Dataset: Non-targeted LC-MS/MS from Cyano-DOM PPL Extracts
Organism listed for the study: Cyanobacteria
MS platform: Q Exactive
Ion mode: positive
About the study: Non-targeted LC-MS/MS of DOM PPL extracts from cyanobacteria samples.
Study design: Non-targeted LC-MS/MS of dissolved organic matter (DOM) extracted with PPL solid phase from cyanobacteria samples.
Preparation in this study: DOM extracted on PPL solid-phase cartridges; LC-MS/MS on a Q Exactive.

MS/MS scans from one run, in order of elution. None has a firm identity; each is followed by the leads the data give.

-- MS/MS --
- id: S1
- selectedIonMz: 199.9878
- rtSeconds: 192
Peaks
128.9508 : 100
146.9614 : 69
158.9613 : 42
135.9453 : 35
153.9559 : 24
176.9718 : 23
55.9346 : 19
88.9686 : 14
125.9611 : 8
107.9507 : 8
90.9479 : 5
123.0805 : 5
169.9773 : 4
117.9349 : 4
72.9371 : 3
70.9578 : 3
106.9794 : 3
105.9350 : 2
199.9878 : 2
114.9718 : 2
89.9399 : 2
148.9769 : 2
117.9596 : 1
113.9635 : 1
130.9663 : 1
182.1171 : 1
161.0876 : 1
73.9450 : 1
Likely inorganic or metal-containing ion.

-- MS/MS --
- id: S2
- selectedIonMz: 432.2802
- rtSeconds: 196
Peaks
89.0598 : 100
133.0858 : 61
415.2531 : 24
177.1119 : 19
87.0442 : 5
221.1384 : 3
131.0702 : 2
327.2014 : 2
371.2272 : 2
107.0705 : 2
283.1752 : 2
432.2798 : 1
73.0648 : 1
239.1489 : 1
Likely Nonaethylene glycol, OCCOCCOCCOCCOCCOCCOCCOCCOCCO (C18H38O10, [M+NH4]+).
Fragment ions: 87.0442 C4H7O2+; 89.0598 C4H9O2+ from *CCOCCO; 177.1119 C8H17O4+ from *CCOCCOCCOCCO; 415.2531 C18H39O10+ (loss of NH3); 432.2798 C18H42NO10+ precursor
Structure candidates for C18H38O10 [M+NH4]+, most likely first: Nonaethylene glycol, OCCOCCOCCOCCOCCOCCOCCOCCOCCO: 0.88; none of these: 0.12

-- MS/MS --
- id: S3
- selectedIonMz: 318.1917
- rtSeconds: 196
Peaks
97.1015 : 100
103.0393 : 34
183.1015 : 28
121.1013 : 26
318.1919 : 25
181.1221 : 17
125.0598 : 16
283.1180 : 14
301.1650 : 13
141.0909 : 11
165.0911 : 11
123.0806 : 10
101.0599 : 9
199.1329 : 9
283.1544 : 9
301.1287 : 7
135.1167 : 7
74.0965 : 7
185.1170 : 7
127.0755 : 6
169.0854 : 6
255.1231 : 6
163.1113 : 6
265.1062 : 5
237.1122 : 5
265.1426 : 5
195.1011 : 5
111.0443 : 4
Likely formula C15H24O6 ([M+NH4]+, ion C15H28NO6+).
Fragment ions: 97.1015 C7H13+; 101.0599 C5H9O2+; 103.0393 C4H7O3+; 111.0443 C6H7O2+; 121.1013 C9H13+; 123.0806 C8H11O+; 125.0598 C7H9O2+; 127.0755 C7H11O2+; 135.1167 C10H15+; 141.0909 C8H13O2+; 163.1113 C11H15O+; 165.0911 C10H13O2+; 169.0854 C9H13O3+; 181.1221 C11H17O2+; 183.1015 C10H15O3+; 185.1170 C10H17O3+; 199.1329 C11H19O3+; 237.1122 C13H17O4+ (loss of C2H11NO2); 255.1231 C13H19O5+ (loss of C2H9NO); 265.1426 C15H21O4+ (loss of 2 H2O + NH3); 283.1544 C15H23O5+ (loss of H2O + NH3); 301.1650 C15H25O6+ (loss of NH3); 318.1919 C15H28NO6+ precursor

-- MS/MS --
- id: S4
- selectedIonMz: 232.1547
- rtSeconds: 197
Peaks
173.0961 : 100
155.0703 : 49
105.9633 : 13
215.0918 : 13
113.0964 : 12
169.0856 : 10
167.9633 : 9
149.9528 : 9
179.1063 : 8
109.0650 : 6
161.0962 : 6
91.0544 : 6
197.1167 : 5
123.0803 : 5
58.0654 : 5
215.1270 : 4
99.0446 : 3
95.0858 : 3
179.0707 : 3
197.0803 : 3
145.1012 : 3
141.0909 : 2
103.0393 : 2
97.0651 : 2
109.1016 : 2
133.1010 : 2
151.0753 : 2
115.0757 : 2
Likely formula C11H18O4 ([M+NH4]+, ion C11H22NO4+).

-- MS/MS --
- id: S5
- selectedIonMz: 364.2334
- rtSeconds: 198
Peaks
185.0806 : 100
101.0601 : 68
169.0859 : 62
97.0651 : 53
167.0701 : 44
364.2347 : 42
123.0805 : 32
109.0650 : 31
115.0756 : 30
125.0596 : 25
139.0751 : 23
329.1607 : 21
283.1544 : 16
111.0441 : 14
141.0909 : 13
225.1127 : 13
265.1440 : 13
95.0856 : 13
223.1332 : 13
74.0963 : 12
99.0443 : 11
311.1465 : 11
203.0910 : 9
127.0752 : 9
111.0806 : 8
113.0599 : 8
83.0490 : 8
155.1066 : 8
Likely formula C17H30O7 ([M+NH4]+, ion C17H34NO7+).
Fragment ions: 83.0490 C5H7O+; 95.0856 C7H11+; 97.0651 C6H9O+; 99.0443 C5H7O2+; 101.0601 C5H9O2+; 109.0650 C7H9O+; 111.0441 C6H7O2+; 111.0806 C7H11O+; 113.0599 C6H9O2+; 115.0756 C6H11O2+; 123.0805 C8H11O+; 125.0596 C7H9O2+; 127.0752 C7H11O2+; 139.0751 C8H11O2+; 141.0909 C8H13O2+; 155.1066 C9H15O2+; 167.0701 C9H11O3+; 169.0859 C9H13O3+; 185.0806 C9H13O4+; 203.0910 C9H15O5+; 265.1440 C15H21O4+ (loss of C2H13NO3); 283.1544 C15H23O5+ (loss of C2H11NO2); 364.2347 C17H34NO7+ precursor

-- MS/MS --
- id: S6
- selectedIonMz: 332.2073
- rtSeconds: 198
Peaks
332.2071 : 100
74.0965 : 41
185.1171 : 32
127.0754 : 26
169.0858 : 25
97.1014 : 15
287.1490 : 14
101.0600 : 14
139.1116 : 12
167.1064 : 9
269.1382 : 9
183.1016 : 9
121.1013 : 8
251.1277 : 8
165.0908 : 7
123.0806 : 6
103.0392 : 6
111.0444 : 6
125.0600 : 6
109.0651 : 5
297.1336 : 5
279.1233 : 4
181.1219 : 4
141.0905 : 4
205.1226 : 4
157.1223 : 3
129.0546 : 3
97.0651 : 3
Best ion formula, uncertain: C16H30NO6+.
Fragment ions: 97.0651 C6H9O+; 97.1014 C7H13+; 101.0600 C5H9O2+; 103.0392 C4H7O3+; 109.0651 C7H9O+; 111.0444 C6H7O2+; 121.1013 C9H13+; 123.0806 C8H11O+; 125.0600 C7H9O2+; 127.0754 C7H11O2+; 129.0546 C6H9O3+; 139.1116 C9H15O+; 141.0905 C8H13O2+; 157.1223 C9H17O2+; 165.0908 C10H13O2+; 167.1064 C10H15O2+; 169.0858 C9H13O3+; 181.1219 C11H17O2+; 183.1016 C10H15O3+; 185.1171 C10H17O3+; 205.1226 C13H17O2+; 251.1277 C14H19O4+ (loss of C2H11NO2); 269.1382 C14H21O5+ (loss of C2H9NO); 287.1490 C14H23O6+ (loss of C2H7N); 332.2071 C16H30NO6+ precursor

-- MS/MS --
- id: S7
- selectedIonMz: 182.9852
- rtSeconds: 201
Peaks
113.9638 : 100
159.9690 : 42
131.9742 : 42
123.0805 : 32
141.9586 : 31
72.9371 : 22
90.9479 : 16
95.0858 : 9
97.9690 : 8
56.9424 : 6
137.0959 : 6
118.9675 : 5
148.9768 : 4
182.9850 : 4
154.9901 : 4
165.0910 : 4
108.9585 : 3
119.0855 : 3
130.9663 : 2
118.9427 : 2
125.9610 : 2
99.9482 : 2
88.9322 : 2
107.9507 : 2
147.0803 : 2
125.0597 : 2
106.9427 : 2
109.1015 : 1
Likely inorganic or metal-containing ion.

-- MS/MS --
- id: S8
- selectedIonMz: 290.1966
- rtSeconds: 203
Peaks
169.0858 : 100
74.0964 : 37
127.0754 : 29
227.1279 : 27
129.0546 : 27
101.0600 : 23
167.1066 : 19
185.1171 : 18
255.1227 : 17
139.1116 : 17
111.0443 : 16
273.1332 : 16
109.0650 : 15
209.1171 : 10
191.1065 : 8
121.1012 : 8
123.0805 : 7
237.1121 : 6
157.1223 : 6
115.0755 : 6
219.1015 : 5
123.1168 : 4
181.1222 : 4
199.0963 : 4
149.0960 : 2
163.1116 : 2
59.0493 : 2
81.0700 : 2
Best ion formula, uncertain: C14H28NO5+.
Fragment ions: 101.0600 C5H9O2+; 109.0650 C7H9O+; 111.0443 C6H7O2+; 115.0755 C6H11O2+; 121.1012 C9H13+; 123.0805 C8H11O+; 123.1168 C9H15+; 127.0754 C7H11O2+; 129.0546 C6H9O3+; 139.1116 C9H15O+; 157.1223 C9H17O2+; 185.1171 C10H17O3+; 191.1065 C12H15O2+ (loss of C2H13NO3); 209.1171 C12H17O3+ (loss of C2H11NO2); 227.1279 C12H19O4+ (loss of C2H9NO)

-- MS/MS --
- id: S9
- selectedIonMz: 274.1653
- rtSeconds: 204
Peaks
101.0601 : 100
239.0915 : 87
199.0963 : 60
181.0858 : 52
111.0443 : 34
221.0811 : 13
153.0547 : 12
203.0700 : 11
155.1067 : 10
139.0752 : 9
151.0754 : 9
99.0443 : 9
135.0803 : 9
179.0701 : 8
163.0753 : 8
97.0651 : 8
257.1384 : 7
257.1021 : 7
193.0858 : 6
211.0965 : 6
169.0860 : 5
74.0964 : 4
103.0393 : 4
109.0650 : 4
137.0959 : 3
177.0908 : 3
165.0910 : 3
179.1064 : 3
Best ion formula, uncertain: C13H24NO5+.
Fragment ions: 97.0651 C6H9O+; 99.0443 C5H7O2+; 101.0601 C5H9O2+; 111.0443 C6H7O2+; 135.0803 C9H11O+; 139.0752 C8H11O2+; 155.1067 C9H15O2+; 163.0753 C10H11O2+; 169.0860 C9H13O3+; 179.0701 C10H11O3+ (loss of C3H13NO2); 181.0858 C10H13O3+ (loss of C3H11NO2); 193.0858 C11H13O3+ (loss of C2H11NO2); 199.0963 C10H15O4+ (loss of C3H9NO); 211.0965 C11H15O4+ (loss of C2H9NO); 257.1384 C13H21O5+ (loss of NH3)

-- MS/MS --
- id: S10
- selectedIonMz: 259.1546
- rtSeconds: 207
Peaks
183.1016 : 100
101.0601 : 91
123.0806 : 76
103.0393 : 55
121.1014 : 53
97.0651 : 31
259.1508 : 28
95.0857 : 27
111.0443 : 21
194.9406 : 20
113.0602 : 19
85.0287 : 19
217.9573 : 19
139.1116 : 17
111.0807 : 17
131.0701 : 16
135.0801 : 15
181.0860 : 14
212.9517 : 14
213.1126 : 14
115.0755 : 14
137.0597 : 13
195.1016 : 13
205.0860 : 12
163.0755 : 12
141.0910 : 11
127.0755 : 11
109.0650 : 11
Best ion formula, uncertain: C13H23O5+.
Fragment ions: 85.0287 C4H5O2+; 95.0857 C7H11+; 97.0651 C6H9O+; 101.0601 C5H9O2+; 103.0393 C4H7O3+; 109.0650 C7H9O+; 111.0443 C6H7O2+; 111.0807 C7H11O+; 113.0602 C6H9O2+; 115.0755 C6H11O2+; 121.1014 C9H13+; 123.0806 C8H11O+; 127.0755 C7H11O2+; 131.0701 C6H11O3+; 135.0801 C9H11O+; 137.0597 C8H9O2+; 139.1116 C9H15O+; 141.0910 C8H13O2+; 163.0755 C10H11O2+ (loss of C3H12O3); 181.0860 C10H13O3+ (loss of C3H10O2); 183.1016 C10H15O3+ (loss of C3H8O2); 195.1016 C11H15O3+ (loss of C2H8O2); 213.1126 C11H17O4+ (loss of C2H6O)

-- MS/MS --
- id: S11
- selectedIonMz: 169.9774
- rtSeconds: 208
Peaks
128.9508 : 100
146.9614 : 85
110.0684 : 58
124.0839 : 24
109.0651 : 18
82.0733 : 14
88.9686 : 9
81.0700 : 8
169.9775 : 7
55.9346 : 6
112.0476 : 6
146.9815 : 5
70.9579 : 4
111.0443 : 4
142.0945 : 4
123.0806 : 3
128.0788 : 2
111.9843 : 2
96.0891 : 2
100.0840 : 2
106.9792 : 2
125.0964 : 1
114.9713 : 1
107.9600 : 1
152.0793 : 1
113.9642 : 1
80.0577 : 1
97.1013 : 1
Reads as iron adduct ion (FeC4H6N2O2+).

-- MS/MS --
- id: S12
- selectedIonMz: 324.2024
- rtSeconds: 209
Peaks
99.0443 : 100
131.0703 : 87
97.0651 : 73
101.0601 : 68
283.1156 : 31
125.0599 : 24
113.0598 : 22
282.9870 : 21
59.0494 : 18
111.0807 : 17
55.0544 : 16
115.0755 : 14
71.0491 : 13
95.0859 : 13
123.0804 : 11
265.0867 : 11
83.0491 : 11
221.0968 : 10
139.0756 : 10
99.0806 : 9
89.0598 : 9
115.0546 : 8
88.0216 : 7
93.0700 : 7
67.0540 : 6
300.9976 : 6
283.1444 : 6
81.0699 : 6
Likely formula C14H26O7 ([M+NH4]+, ion C14H30NO7+).
Fragment ions: 55.0544 C4H7+; 59.0494 C3H7O+; 67.0540 C5H7+; 71.0491 C4H7O+; 81.0699 C6H9+; 83.0491 C5H7O+; 89.0598 C4H9O2+; 93.0700 C7H9+; 95.0859 C7H11+; 97.0651 C6H9O+; 99.0443 C5H7O2+; 99.0806 C6H11O+; 101.0601 C5H9O2+; 111.0807 C7H11O+; 113.0598 C6H9O2+; 115.0546 C9H7+; 115.0755 C6H11O2+; 123.0804 C8H11O+; 125.0599 C7H9O2+; 131.0703 C6H11O3+; 139.0756 C8H11O2+

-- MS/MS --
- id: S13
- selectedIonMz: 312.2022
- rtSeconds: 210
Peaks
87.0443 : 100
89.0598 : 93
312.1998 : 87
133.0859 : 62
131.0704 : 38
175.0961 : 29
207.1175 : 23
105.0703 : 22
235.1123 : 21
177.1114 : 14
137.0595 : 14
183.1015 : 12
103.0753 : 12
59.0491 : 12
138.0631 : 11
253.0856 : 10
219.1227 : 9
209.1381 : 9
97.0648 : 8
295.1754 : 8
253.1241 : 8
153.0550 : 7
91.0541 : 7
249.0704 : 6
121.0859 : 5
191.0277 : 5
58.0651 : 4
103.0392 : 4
Likely formula C13H26O7 ([M+NH4]+, ion C13H30NO7+).
Fragment ions: 59.0491 C3H7O+; 87.0443 C4H7O2+; 89.0598 C4H9O2+; 91.0541 C7H7+; 97.0648 C6H9O+; 103.0392 C4H7O3+; 103.0753 C5H11O2+; 105.0703 C8H9+; 121.0859 C5H13O3+; 131.0704 C6H11O3+; 137.0595 C8H9O2+; 153.0550 C8H9O3+; 177.1114 C8H17O4+; 183.1015 C10H15O3+; 209.1381 C9H21O5+; 219.1227 C10H19O5+ (loss of C3H11NO2); 295.1754 C13H27O7+ (loss of NH3); 312.1998 C13H30NO7+ precursor
Structure candidates for C13H26O7 [M+NH4]+, most likely first: COCCOCCOCCOCCOCCC(=O)OC: 0.29; OCCOCCOCCOCCOCCOCC1CO1: 0.04; COCCOCCOCCOCCOCCOCC=O: 0.04; none of these: 0.63

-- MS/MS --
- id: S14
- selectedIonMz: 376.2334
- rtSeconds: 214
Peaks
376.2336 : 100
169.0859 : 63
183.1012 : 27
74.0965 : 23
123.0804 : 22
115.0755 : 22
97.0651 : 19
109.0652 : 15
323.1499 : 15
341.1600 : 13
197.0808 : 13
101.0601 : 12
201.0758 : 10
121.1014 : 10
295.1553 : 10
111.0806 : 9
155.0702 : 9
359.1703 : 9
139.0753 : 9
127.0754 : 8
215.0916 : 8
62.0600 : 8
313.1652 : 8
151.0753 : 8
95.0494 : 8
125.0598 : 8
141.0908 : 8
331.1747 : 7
Best ion formula, uncertain: C18H34NO7+.
Fragment ions: 95.0494 C6H7O+; 97.0651 C6H9O+; 101.0601 C5H9O2+; 109.0652 C7H9O+; 111.0806 C7H11O+; 115.0755 C6H11O2+; 121.1014 C9H13+; 123.0804 C8H11O+; 125.0598 C7H9O2+; 127.0754 C7H11O2+; 139.0753 C8H11O2+; 141.0908 C8H13O2+; 151.0753 C9H11O2+; 155.0702 C8H11O3+; 169.0859 C9H13O3+; 183.1012 C10H15O3+; 197.0808 C10H13O4+; 201.0758 C9H13O5+; 215.0916 C10H15O5+; 295.1553 C16H23O5+ (loss of C2H11NO2); 313.1652 C16H25O6+ (loss of C2H9NO); 331.1747 C16H27O7+ (loss of C2H7N); 376.2336 C18H34NO7+ precursor

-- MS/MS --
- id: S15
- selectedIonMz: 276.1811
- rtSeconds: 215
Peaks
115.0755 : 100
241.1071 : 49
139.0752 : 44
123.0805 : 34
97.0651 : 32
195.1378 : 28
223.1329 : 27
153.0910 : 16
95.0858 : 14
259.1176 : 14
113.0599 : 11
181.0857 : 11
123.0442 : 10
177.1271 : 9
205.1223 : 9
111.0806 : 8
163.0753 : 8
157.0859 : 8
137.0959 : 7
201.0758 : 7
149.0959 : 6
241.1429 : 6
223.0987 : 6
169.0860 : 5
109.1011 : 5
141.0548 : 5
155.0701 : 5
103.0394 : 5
Likely formula C13H22O5 ([M+NH4]+, ion C13H26NO5+).
Fragment ions: 95.0858 C7H11+; 97.0651 C6H9O+; 103.0394 C4H7O3+; 109.1011 C8H13+; 111.0806 C7H11O+; 113.0599 C6H9O2+; 115.0755 C6H11O2+; 123.0442 C7H7O2+; 123.0805 C8H11O+; 137.0959 C9H13O+; 139.0752 C8H11O2+; 141.0548 C7H9O3+; 149.0959 C10H13O+; 157.0859 C8H13O3+; 163.0753 C10H11O2+; 177.1271 C12H17O+ (loss of CH9NO4); 181.0857 C10H13O3+ (loss of C3H13NO2); 195.1378 C12H19O2+ (loss of CH7NO3); 205.1223 C13H17O2+ (loss of H9NO3); 223.1329 C13H19O3+ (loss of 2 H2O + NH3); 241.1429 C13H21O4+ (loss of H2O + NH3)

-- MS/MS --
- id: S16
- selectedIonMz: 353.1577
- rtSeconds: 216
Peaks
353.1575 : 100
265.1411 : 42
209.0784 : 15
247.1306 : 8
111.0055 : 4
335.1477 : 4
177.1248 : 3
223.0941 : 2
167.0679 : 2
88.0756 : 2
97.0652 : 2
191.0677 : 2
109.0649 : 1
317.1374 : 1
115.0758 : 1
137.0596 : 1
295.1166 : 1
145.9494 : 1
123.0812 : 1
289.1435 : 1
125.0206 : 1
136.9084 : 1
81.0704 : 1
Likely formula C16H26O7 ([M+Na]+, ion C16H26NaO7+).
Fragment ions: 111.0055 C3H4NaO3+; 167.0679 C7H12NaO3+; 177.1248 C10H18NaO+; 209.0784 C9H14NaO4+; 223.0941 C10H16NaO4+; 247.1306 C13H20NaO3+; 265.1411 C13H22NaO4+ (loss of C3H4O3); 335.1477 C16H24NaO6+ (loss of H2O); 353.1575 C16H26NaO7+ precursor

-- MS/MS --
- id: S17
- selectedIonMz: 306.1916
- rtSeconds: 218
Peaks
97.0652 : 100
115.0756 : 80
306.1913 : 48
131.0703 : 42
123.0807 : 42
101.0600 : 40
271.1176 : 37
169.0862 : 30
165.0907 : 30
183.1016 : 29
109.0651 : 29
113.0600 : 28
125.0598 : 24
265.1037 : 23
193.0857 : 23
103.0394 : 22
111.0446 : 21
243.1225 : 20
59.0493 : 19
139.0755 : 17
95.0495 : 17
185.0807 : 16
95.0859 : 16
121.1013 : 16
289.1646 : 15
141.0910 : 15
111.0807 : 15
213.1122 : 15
Likely formula C14H24O6 ([M+NH4]+, ion C14H28NO6+).
Fragment ions: 59.0493 C3H7O+; 95.0495 C6H7O+; 95.0859 C7H11+; 97.0652 C6H9O+; 101.0600 C5H9O2+; 103.0394 C4H7O3+; 109.0651 C7H9O+; 111.0446 C6H7O2+; 111.0807 C7H11O+; 113.0600 C6H9O2+; 115.0756 C6H11O2+; 121.1013 C9H13+; 123.0807 C8H11O+; 125.0598 C7H9O2+; 131.0703 C6H11O3+; 139.0755 C8H11O2+; 141.0910 C8H13O2+; 165.0907 C10H13O2+; 193.0857 C11H13O3+; 213.1122 C11H17O4+ (loss of C3H11NO2); 243.1225 C12H19O5+ (loss of C2H9NO); 289.1646 C14H25O6+ (loss of NH3); 306.1913 C14H28NO6+ precursor

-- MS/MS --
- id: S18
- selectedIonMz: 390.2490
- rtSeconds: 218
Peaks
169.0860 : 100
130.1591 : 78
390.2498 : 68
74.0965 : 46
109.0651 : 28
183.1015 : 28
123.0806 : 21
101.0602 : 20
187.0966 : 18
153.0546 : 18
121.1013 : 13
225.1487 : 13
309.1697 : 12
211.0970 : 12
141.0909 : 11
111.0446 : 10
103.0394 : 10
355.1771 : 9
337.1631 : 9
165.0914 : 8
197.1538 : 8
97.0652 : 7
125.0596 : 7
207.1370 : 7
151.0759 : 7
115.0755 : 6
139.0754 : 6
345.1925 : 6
Best ion formula, uncertain: C19H36NO7+.
Fragment ions: 97.0652 C6H9O+; 101.0602 C5H9O2+; 103.0394 C4H7O3+; 109.0651 C7H9O+; 111.0446 C6H7O2+; 115.0755 C6H11O2+; 121.1013 C9H13+; 123.0806 C8H11O+; 125.0596 C7H9O2+; 139.0754 C8H11O2+; 141.0909 C8H13O2+; 151.0759 C9H11O2+; 153.0546 C8H9O3+; 165.0914 C10H13O2+; 169.0860 C9H13O3+; 183.1015 C10H15O3+; 187.0966 C9H15O4+; 197.1538 C12H21O2+; 207.1370 C13H19O2+; 211.0970 C11H15O4+; 225.1487 C13H21O3+; 309.1697 C17H25O5+ (loss of C2H11NO2); 345.1925 C17H29O7+ (loss of C2H7N); 390.2498 C19H36NO7+ precursor

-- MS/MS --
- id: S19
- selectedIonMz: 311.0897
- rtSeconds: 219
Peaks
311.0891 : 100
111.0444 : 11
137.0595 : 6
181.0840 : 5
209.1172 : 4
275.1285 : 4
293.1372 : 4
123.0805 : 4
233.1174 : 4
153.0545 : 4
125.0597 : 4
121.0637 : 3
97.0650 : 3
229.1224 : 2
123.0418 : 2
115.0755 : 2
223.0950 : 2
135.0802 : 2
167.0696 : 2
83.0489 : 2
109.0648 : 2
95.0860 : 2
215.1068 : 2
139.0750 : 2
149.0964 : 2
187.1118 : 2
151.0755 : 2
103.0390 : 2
Likely formula C13H20O6 ([M+K]+, ion C13H20KO6+). This ion alone may not settle the call.
Fragment ions: 83.0489 C5H7O+; 95.0860 C7H11+; 97.0650 C6H9O+; 103.0390 C4H7O3+; 109.0648 C7H9O+; 111.0444 C6H7O2+; 115.0755 C6H11O2+; 123.0805 C8H11O+; 125.0597 C7H9O2+; 135.0802 C9H11O+; 137.0595 C8H9O2+; 139.0750 C8H11O2+; 149.0964 C10H13O+; 151.0755 C9H11O2+; 153.0545 C8H9O3+; 167.0696 C9H11O3+; 209.1172 C12H17O3+; 311.0891 C13H20KO6+ precursor
